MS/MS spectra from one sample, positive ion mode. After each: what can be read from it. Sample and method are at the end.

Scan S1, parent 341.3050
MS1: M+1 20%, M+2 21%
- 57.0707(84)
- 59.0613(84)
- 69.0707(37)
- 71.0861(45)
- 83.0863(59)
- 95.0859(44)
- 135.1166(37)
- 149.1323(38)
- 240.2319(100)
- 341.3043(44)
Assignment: Composition C21H41O3+; not identified further. May be an in-source fragment. RT 664 s. Collision energy 30.
Peaks:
- 57.0707 C4H9+
- 69.0707 C5H9+
- 71.0861 C5H11+
- 83.0863 C6H11+
- 95.0859 C7H11+
- 135.1166 C10H15+
- 149.1323 C11H17+
- 341.3043 C21H41O3+ (precursor)

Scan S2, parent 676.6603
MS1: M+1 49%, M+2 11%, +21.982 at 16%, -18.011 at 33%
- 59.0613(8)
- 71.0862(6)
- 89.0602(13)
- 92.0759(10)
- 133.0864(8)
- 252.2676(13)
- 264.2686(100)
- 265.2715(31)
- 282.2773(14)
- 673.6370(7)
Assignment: Composition C44H86NO3+; not identified further. RT 665 s. Collision energy 30.

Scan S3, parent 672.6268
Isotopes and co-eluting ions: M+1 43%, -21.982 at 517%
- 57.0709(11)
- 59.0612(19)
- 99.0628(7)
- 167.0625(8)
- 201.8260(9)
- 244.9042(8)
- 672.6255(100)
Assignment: Composition C42H83NNaO3+; not identified further. This ion alone may not settle the call. RT 665 s. Collision energy 30.

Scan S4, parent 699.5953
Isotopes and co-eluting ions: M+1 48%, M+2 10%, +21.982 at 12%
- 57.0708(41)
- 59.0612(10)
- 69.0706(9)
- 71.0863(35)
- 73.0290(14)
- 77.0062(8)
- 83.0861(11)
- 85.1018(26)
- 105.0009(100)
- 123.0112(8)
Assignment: Likely formula C42H82O5S ([M+H]+, ion C42H83O5S+). RT 667 s. Collision energy 30.
Peaks:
- 57.0708 C4H9+
- 69.0706 C5H9+
- 71.0863 C5H11+
- 73.0290 C3H5O2+
- 77.0062 C2H5OS+
- 83.0861 C6H11+
- 85.1018 C6H13+
- 105.0009 C3H5O2S+
- 123.0112 C3H7O3S+
Ranked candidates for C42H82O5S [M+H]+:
- 0.30 octadecyl 3-(3-octadecoxy-3-oxopropyl)sulfinylpropanoate, CCCCCCCCCCCCCCCCCCOC(=O)CCS(=O)CCC(=O)OCCCCCCCCCCCCCCCCCC
- 0.03 CC(C)CCCCCCCCCCCCCCCOC(=O)CC[S+]([O-])CCC(=O)OCCCCCCCCCCCCCCCC(C)C (in silico)
- 0.67 none of these

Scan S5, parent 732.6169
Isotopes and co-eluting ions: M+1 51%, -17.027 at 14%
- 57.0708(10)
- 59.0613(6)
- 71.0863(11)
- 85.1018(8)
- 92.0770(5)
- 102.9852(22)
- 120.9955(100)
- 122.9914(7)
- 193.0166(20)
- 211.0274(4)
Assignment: Tentative composition C42H86NO6S+. RT 667 s. Collision energy 30.
Peaks:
- 57.0708 C4H9+
- 71.0863 C5H11+
- 85.1018 C6H13+
- 102.9852 C3H3O2S+
- 120.9955 C3H5O3S+
Ranked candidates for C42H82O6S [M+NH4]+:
- 0.24 octadecyl 3-(3-octadecoxy-3-oxopropyl)sulfonylpropanoate, CCCCCCCCCCCCCCCCCCOC(=O)CCS(=O)(=O)CCC(=O)OCCCCCCCCCCCCCCCCCC
- 0.76 none of these

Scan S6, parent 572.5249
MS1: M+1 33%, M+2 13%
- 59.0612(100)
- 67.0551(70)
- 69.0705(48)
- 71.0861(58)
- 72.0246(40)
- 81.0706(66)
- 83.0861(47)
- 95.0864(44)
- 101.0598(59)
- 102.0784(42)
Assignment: Tentative composition C34H70NO5+. A better scan would help confirm this. RT 667 s. Collision energy 30.
Peaks:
- 67.0551 C5H7+
- 69.0705 C5H9+
- 71.0861 C5H11+
- 81.0706 C6H9+
- 83.0861 C6H11+
- 95.0864 C7H11+
- 101.0598 C5H9O2+

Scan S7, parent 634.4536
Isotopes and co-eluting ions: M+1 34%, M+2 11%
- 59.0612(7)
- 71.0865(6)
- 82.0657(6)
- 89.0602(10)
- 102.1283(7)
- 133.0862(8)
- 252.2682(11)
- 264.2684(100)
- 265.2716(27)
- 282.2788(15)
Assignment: Tentative composition C33H64NO10+. A better scan would help confirm this. RT 667 s. Collision energy 30.

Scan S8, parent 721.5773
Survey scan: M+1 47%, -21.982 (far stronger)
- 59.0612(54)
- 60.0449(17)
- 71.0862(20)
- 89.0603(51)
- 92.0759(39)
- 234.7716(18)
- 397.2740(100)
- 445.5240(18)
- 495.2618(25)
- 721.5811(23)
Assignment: Tentative composition C42H82NaO5S+. This ion alone may not settle the call. RT 669 s. Collision energy 30.

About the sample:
Sample origin: Homo sapiens
MS platform: Thermo Q Exactive Orbitrap
Material: cultured cells
Strain: mobilized peripheral blood CD34+ cells
Run details: chromatography: Reversed phase; ACQUITY UPLC HSS T3 (150 x 2.1mm,1.8um); group: mPB-CD34+
Data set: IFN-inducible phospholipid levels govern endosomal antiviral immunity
